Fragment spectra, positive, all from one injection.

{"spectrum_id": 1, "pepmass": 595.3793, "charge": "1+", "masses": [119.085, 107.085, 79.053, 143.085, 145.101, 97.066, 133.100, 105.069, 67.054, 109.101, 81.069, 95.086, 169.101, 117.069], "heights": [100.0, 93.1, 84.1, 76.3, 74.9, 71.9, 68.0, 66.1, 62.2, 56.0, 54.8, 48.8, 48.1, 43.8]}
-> Small ions: 169.101 C13H13+, 145.101 C11H13+, 143.085 C11H11+, 133.100 C10H13+, 119.085 C9H11+, 109.101 C8H13+, 107.085 C8H11+, 97.066 C6H9O+, 95.086 C7H11+, 81.069 C6H9+, 79.053 C6H7+, 67.054 C5H7+. It comes off at 7.0 min.

{"spectrum_id": 2, "pepmass": 367.2646, "charge": "1+", "masses": [91.054, 135.116, 119.085, 57.070, 105.070, 107.085, 120.092, 67.055, 69.070, 117.068, 60.080, 203.083, 133.103, 155.085], "heights": [100.0, 82.7, 82.0, 73.7, 55.9, 31.7, 30.0, 27.6, 23.8, 22.6, 20.2, 20.1, 18.6, 18.5], "annotation": ["C7H7+", "C10H15+", "C9H11+", "C4H9+", "C8H9+", "C8H11+", "", "C5H7+", "C5H9+", "", "", "", "", "C12H11+"]}
-> Best ion formula, uncertain: C25H35O2+. A better scan would help confirm this. Estimated probability 0.78. It comes off at 7.0 min.

{"spectrum_id": 3, "pepmass": 497.3246, "charge": "1+", "masses": [371.257, 372.260, 497.324, 119.087, 57.033, 149.056, 167.144, 57.070, 283.261, 205.012, 110.976, 287.158, 83.083, 59.050], "heights": [100.0, 60.2, 48.2, 11.0, 10.2, 7.7, 7.3, 7.3, 7.1, 6.8, 6.6, 6.6, 5.3, 5.1], "annotation": ["", "", "C29H46NaO5+ (precursor)", "", "C3H5O+", "", "", "C4H9+", "", "", "", "", "", "C3H7O+"]}
-> Best ion formula, uncertain: C29H46NaO5+. This ion alone may not settle the call. Estimated probability 0.70. It comes off at 7.2 min.

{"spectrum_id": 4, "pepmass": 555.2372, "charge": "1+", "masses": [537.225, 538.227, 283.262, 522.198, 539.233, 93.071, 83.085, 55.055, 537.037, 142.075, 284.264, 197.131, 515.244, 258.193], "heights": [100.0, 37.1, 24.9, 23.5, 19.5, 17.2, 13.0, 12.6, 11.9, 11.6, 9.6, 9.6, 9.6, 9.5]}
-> Precursor loses H2O to 537.225. Small ions: 83.085 C6H11+, 55.055 C4H7+. It comes off at 7.4 min.

{"spectrum_id": 5, "pepmass": 820.5700, "charge": "1+", "masses": [184.073, 820.570, 637.557, 788.552, 185.076, 363.246, 89.058, 311.148, 806.566], "heights": [100.0, 92.6, 2.9, 2.4, 2.2, 2.2, 2.2, 2.2, 2.1], "annotation": ["C5H15NO4P+", "C43H83NO11P+ (precursor)", "", "", "", "", "", "", ""]}
-> Best ion formula, uncertain: C43H83NO11P+. Estimated probability 0.54. It comes off at 7.4 min.

{"spectrum_id": 6, "pepmass": 549.2504, "charge": "1+", "masses": [549.250, 505.259, 477.265, 506.261, 503.244, 478.269, 504.250, 531.237, 448.224, 521.257, 522.259, 507.268, 479.276, 493.224], "heights": [100.0, 6.9, 5.4, 3.2, 2.7, 2.7, 2.2, 1.8, 1.3, 1.2, 0.7, 0.7, 0.5, 0.5], "annotation": ["C33H33N4O4+ (precursor)", "C32H33N4O2+ (CO2 lost)", "C31H33N4O+ (C2O3 lost)", "", "C32H31N4O2+ (CH2O2 lost)", "", "C32H32N4O2+•", "C33H31N4O3+ (H2O lost)", "", "C32H33N4O3+ (CO lost)", "", "", "", "C30H29N4O3+ (C3H4O lost)"]}
-> Tentatively C=Cc1c(C)c2cc3nc4c5c6nc(cc7[nH]c(cc1[nH]2)c(C)c7CC)C(C)=C6C(=O)OC5(O)C(=O)CCC4C3C or a related isomer (C33H32N4O4, [M+H]+). Likely class: Tetrapyrroles and derivatives. Estimated probability 0.50. It comes off at 7.5 min.
Possible structures for C33H32N4O4 [M+H]+ (probability): C=Cc1c(C)c2cc3nc4c5c6nc(cc7[nH]c(cc1[nH]2)c(C)c7CC)C(C)=C6C(=O)OC5(O)C(=O)CCC4C3C (35%) | C=CC1=C(C)c2cc3[nH]c(c4c5[nH]c(cc6nc(cc1n2)C(C)=C6CC)c(C)c5C(=O)OC4=O)C(CCC=O)C3C (in silico) (4%) | not listed (61%)

{"spectrum_id": 7, "pepmass": 571.2321, "charge": "1+", "masses": [553.221, 554.220, 83.084, 527.242, 149.074, 55.054, 95.087, 171.117, 119.086, 528.231, 97.063, 169.097, 499.199, 71.049], "heights": [100.0, 85.0, 75.5, 73.7, 73.6, 70.7, 69.3, 66.0, 59.1, 39.0, 38.2, 38.0, 37.0, 36.8], "annotation": ["C33H30N4NaO3+ (H2O lost)", "", "", "C32H32N4NaO2+ (CO2 lost)", "", "C4H7+", "", "C13H15+", "C9H11+", "", "", "C8H13N2O2+", "", "C4H7O+"]}
-> Likely formula C33H32N4O4 ([M+Na]+, ion C33H32N4NaO4+). Likely class: Tetrapyrroles and derivatives. This ion alone may not settle the call. Estimated probability 0.83. It comes off at 7.5 min.

{"spectrum_id": 8, "pepmass": 296.2954, "charge": "1+", "masses": [57.069, 86.096, 55.055, 84.081, 91.054, 69.070, 56.050, 67.053, 105.068, 81.071, 180.077, 71.086, 65.039, 104.943], "heights": [100.0, 87.1, 76.9, 36.6, 35.1, 34.8, 25.3, 23.5, 20.7, 20.5, 18.3, 13.3, 13.1, 12.3], "annotation": ["C4H9+", "C5H12N+", "C4H7+", "C5H10N+", "C7H7+", "C5H9+", "C3H6N+", "", "", "C6H9+", "", "C5H11+", "C5H5+", ""]}
-> Best ion formula, uncertain: C19H38NO+. Estimated probability 0.81. It comes off at 7.6 min.

{"spectrum_id": 9, "pepmass": 623.4077, "charge": "1+", "masses": [177.088, 623.408, 179.104, 531.344, 532.344, 124.048, 95.084, 111.043, 313.176, 80.022, 94.039, 115.087, 178.090, 109.099], "heights": [100.0, 86.0, 33.4, 29.9, 18.5, 14.0, 12.1, 12.0, 9.5, 8.6, 8.2, 7.7, 7.2, 7.2], "annotation": ["C9H14NaO2+", "C40H56NaO4+ (precursor)", "C9H16NaO2+", "", "", "", "", "", "C18H26NaO3+", "", "", "", "", ""]}
-> Best ion formula, uncertain: C40H56NaO4+. Likely class: Prenol lipids. Estimated probability 0.73. It comes off at 7.7 min.

{"spectrum_id": 10, "pepmass": 768.4797, "charge": "1+", "masses": [768.479, 383.243, 627.459, 629.473, 277.180, 727.453, 184.074, 645.470, 631.495, 725.435, 351.217, 726.439, 628.463, 630.479], "heights": [100.0, 18.3, 13.6, 12.1, 10.6, 10.6, 7.8, 7.6, 5.6, 5.0, 4.9, 4.9, 4.7, 4.4], "annotation": ["C41H71NO10P+ (precursor)", "C21H35O6+", "", "", "C17H25O3+", "C39H68O10P+ (C2H3N lost)", "C5H15NO4P+", "C39H65O7+", "C39H67O6+", "C39H66O10P+ (C2H5N lost)", "C20H31O5+", "", "", ""]}
-> Best ion formula, uncertain: C41H71NO10P+. Estimated probability 0.51. It comes off at 7.8 min.

{"spectrum_id": 11, "pepmass": 565.2816, "charge": "1+", "masses": [393.206, 433.166, 449.195, 407.224, 448.189, 461.198, 379.191, 463.212, 462.202, 448.223, 461.231, 394.210, 408.228, 464.216], "heights": [100.0, 72.8, 69.8, 68.7, 64.2, 63.9, 52.3, 50.6, 48.2, 44.6, 43.4, 41.1, 39.5, 39.2], "annotation": ["", "C27H21N4O2+", "C28H25N4O2+", "", "", "C29H25N4O2+", "", "C29H27N4O2+", "C29H26N4O2+•", "C26H30N3O4+", "", "", "C24H30N3O3+", ""]}
-> Likely formula C34H36N4O4 ([M+H]+, ion C34H37N4O4+). Likely class: Tetrapyrroles and derivatives. Estimated probability 0.76. It comes off at 7.9 min.

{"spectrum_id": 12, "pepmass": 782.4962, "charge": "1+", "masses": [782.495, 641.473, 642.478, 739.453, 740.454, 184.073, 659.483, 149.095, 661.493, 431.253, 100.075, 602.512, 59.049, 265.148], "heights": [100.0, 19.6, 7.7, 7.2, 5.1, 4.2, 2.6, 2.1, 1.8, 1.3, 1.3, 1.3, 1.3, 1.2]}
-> Best ion formula, uncertain: C42H73NO10P+. It comes off at 8.1 min.

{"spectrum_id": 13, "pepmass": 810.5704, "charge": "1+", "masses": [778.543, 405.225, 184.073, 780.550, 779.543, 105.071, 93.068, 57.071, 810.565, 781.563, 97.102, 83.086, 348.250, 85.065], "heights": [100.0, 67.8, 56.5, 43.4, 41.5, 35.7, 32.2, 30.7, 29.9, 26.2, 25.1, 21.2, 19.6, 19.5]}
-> Precursor loses CH4O to 778.543. Small ions: 97.102 C7H13+, 85.065 C5H9O+, 83.086 C6H11+, 57.071 C4H9+. It comes off at 8.2 min.

{"spectrum_id": 14, "pepmass": 377.3209, "charge": "1+", "masses": [142.077, 55.055, 129.070, 157.101, 69.070, 81.069, 91.053, 107.084, 57.070, 93.069, 67.054, 77.038, 141.069, 178.077], "heights": [100.0, 97.0, 51.7, 43.7, 35.8, 33.1, 30.9, 30.4, 29.3, 29.1, 28.7, 23.3, 22.7, 18.8], "annotation": ["C11H10+•", "C4H7+", "C10H9+", "C12H13+", "C5H9+", "C6H9+", "C7H7+", "", "C4H9+", "C7H9+", "C5H7+", "C6H5+", "C11H9+", ""]}
-> Best ion formula, uncertain: C28H41+. Estimated probability 0.75. It comes off at 8.2 min.

{"spectrum_id": 15, "pepmass": 692.5109, "masses": [692.510, 163.148, 241.195, 530.456, 93.070, 258.222, 259.206, 272.259, 531.460, 512.447, 60.044, 368.315, 79.054, 513.450], "heights": [100.0, 78.0, 74.5, 58.1, 51.9, 48.1, 44.5, 31.1, 29.6, 26.9, 26.6, 23.0, 19.7, 19.6], "annotation": ["C40H70NO8+ (precursor)", "C12H19+", "C18H25+", "C34H60NO3+", "C7H9+", "C18H28N+", "C18H27O+", "C16H34NO2+", "C31H63O6+", "C34H58NO2+", "C2H6NO+", "C22H42NO3+", "C6H7+", "C31H61O5+"]}
-> Best ion formula, uncertain: C40H70NO8+. Estimated probability 0.57. It comes off at 8.2 min.

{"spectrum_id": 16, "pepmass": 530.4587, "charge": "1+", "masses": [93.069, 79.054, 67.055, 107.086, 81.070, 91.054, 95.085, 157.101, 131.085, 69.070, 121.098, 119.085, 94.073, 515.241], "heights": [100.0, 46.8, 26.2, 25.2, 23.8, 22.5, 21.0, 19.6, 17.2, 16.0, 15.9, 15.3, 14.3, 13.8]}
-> Formula candidates: C34H60NO3+ (score 0.54, explains 87%). If right, neutral C34H59NO3, [M+H]+. If C34H60NO3+: assigned ions: 157.101 C12H13+, 131.085 C10H11+, 119.085 C9H11+, 107.086 C8H11+, 95.085 C7H11+, 93.069 C7H9+, 91.054 C7H7+, 81.070 C6H9+, 79.054 C6H7+, 69.070 C5H9+, 67.055 C5H7+. It comes off at 8.3 min.

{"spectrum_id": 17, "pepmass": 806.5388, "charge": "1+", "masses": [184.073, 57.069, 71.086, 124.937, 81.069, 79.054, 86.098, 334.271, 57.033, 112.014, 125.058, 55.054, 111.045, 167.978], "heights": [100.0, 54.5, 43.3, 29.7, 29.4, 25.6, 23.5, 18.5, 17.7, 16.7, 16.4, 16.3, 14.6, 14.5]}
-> Small ions: 111.045 C6H7O2+, 81.069 C6H9+, 79.054 C6H7+, 71.086 C5H11+, 57.069 C4H9+, 57.033 C3H5O+, 55.054 C4H7+. It comes off at 8.3 min.

{"spectrum_id": 18, "pepmass": 581.3994, "charge": "1+", "masses": [119.085, 145.100, 93.069, 107.086, 159.116, 95.086, 131.084, 105.071, 133.064, 97.064, 59.050, 81.070, 209.132, 69.070], "heights": [100.0, 64.9, 49.7, 43.4, 36.6, 32.7, 30.9, 30.2, 30.0, 29.0, 28.4, 26.7, 26.6, 25.8], "annotation": ["C9H11+", "C11H13+", "C7H9+", "C8H11+", "C12H15+", "C7H11+", "", "C8H9+", "C9H9O+", "C6H9O+", "C3H7O+", "C6H9+", "C16H17+", "C5H9+"]}
-> Best ion formula, uncertain: C40H53O3+. Estimated probability 0.68. It comes off at 8.3 min.

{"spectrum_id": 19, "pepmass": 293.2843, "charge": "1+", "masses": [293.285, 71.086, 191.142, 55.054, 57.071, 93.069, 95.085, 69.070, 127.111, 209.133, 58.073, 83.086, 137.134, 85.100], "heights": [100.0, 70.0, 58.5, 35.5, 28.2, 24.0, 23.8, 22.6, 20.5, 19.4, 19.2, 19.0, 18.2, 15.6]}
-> Composition C20H37O+; not identified further. It comes off at 8.4 min.

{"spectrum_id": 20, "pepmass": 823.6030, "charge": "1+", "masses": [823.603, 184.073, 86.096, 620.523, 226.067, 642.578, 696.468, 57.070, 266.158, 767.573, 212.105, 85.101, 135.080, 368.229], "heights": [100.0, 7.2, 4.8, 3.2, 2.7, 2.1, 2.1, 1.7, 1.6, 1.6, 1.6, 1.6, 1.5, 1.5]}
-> Precursor loses C8H13NO5 to 620.523. Small ions: 86.096 C5H12N+, 85.101 C6H13+, 57.070 C4H9+. It comes off at 8.5 min.

{"spectrum_id": 21, "pepmass": 436.3195, "charge": "1+", "masses": [214.158, 135.080, 95.084, 147.115, 123.080, 109.064, 57.070, 147.080, 71.049, 65.038, 169.099, 55.053, 117.069, 88.076], "heights": [100.0, 97.9, 88.8, 86.5, 85.7, 73.0, 72.7, 72.4, 65.8, 61.9, 59.2, 54.5, 53.9, 52.9], "annotation": ["C15H20N+", "C9H11O+", "", "", "C8H11O+", "C7H9O+", "C4H9+", "C10H11O+", "C4H7O+", "C5H5+", "", "C4H7+", "C9H9+", "C4H10NO+"]}
-> Tentatively Solasodine, CC1CCC2(NC1)OC1CC3C4CC=C5CC(O)CCC5(C)C4CCC3(C)C1C2C (C27H43NO2, [M+Na]+). Estimated probability 0.57. It comes off at 8.5 min.

{"spectrum_id": 22, "pepmass": 814.4854, "charge": "1+", "masses": [629.476, 184.072, 630.482, 207.999, 631.483, 85.101, 57.070, 277.180, 71.086, 647.485, 727.452, 95.086, 728.448, 57.034], "heights": [100.0, 50.6, 42.4, 17.7, 13.8, 12.6, 11.4, 11.0, 10.0, 9.5, 9.3, 8.4, 6.5, 5.2], "annotation": ["", "", "", "C3H8NNaO6P+", "", "C6H13+", "C4H9+", "C17H25O3+", "C5H11+", "", "", "C7H11+", "", "C3H5O+"]}
-> Tentatively the lipid PS 34:2;O2 (C40H74NO12P, [M+Na]+). Estimated probability 0.72. It comes off at 8.6 min.

{"spectrum_id": 23, "pepmass": 746.5187, "charge": "1+", "masses": [746.519, 563.541, 564.543, 184.075, 320.256], "heights": [100.0, 4.1, 2.0, 0.7, 0.7], "annotation": ["C41H73NNaO9+ (precursor)", "C37H71O3+", "", "C12H10NO+", "C18H35NNaO2+"]}
-> Likely the lipid HexCer 35:4;O3 (C41H73NO9, [M+Na]+). This ion alone may not settle the call. Estimated probability 0.71. It comes off at 8.6 min.

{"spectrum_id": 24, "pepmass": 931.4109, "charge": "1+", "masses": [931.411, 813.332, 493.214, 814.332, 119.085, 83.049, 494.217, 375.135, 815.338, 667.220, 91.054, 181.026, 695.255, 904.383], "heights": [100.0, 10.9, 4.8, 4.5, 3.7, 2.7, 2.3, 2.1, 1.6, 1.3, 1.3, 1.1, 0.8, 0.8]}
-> Small ions: 119.085 C9H11+, 91.054 C7H7+, 83.049 C5H7O+. It comes off at 8.6 min.

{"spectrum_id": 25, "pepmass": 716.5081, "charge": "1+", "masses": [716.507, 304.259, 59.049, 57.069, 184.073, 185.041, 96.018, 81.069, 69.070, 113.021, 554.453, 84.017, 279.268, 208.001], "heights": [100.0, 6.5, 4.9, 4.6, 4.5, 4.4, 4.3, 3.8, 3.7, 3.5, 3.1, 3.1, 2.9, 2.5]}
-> Precursor loses C6H10O5 to 554.453. Small ions: 81.069 C6H9+, 69.070 C5H9+, 59.049 C3H7O+, 57.069 C4H9+. It comes off at 8.6 min.

{"spectrum_id": 26, "pepmass": 792.5032, "charge": "1+", "masses": [57.070, 71.085, 85.101, 57.033, 137.059, 184.074, 88.039, 107.085, 83.085, 105.068, 69.069, 58.073, 60.081, 124.937], "heights": [100.0, 43.1, 42.5, 31.9, 18.6, 15.1, 7.5, 6.5, 6.2, 6.1, 5.6, 5.5, 5.5, 5.2], "annotation": ["C4H9+", "C5H11+", "C6H13+", "C3H5O+", "C8H9O2+", "C5H15NO4P+", "C3H6NO2+", "C8H11+", "C6H11+", "", "C5H9+", "", "C3H10N+", ""]}
-> Likely formula C40H74NO12P ([M+H]+, ion C40H75NO12P+). A better scan would help confirm this. Estimated probability 0.78. It comes off at 8.7 min.

{"spectrum_id": 27, "pepmass": 532.4731, "charge": "1+", "masses": [67.054, 81.070, 60.044, 95.085, 260.238, 57.070, 119.084, 83.085, 69.070, 85.101, 117.069, 121.099, 93.069, 55.053], "heights": [100.0, 87.5, 62.4, 47.6, 46.8, 43.2, 41.9, 41.4, 34.1, 32.3, 31.5, 29.8, 29.6, 27.5], "annotation": ["C5H7+", "C6H9+", "C2H6NO+", "C7H11+", "C18H30N+", "C4H9+", "", "C6H11+", "C5H9+", "C6H13+", "", "", "C7H9+", "C4H7+"]}
-> Best ion formula, uncertain: C34H62NO3+. A better scan would help confirm this. Estimated probability 0.79. It comes off at 8.8 min.

{"spectrum_id": 28, "pepmass": 396.3264, "charge": "1+", "masses": [396.325, 212.106, 218.190, 282.184, 296.201, 95.085, 57.070, 107.083, 91.054, 69.068, 268.170, 93.069, 176.144, 324.230], "heights": [100.0, 53.3, 35.8, 32.7, 24.3, 22.1, 21.8, 20.7, 20.4, 18.3, 17.4, 15.9, 15.7, 14.9], "annotation": ["C27H42NO+ (precursor)", "C14H14NO+", "C15H24N+", "C19H24NO+", "C20H26NO+", "C7H11+", "C4H9+", "", "C7H7+", "", "C18H22NO+", "", "C12H18N+", "C22H30NO+ (C5H12 lost)"]}
-> Best ion formula, uncertain: C27H42NO+. A better scan would help confirm this. Estimated probability 0.78. It comes off at 8.8 min.

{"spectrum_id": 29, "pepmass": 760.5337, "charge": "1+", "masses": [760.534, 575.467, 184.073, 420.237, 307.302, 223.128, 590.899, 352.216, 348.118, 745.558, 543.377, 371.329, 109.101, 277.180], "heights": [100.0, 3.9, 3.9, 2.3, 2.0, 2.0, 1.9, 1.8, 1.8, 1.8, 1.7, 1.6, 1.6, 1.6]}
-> Small ions: 109.101 C8H13+. It comes off at 9.0 min.

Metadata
Organism: Tunicata
Mass spectrometer: 6545 Q-TOF LC/MS
Preparation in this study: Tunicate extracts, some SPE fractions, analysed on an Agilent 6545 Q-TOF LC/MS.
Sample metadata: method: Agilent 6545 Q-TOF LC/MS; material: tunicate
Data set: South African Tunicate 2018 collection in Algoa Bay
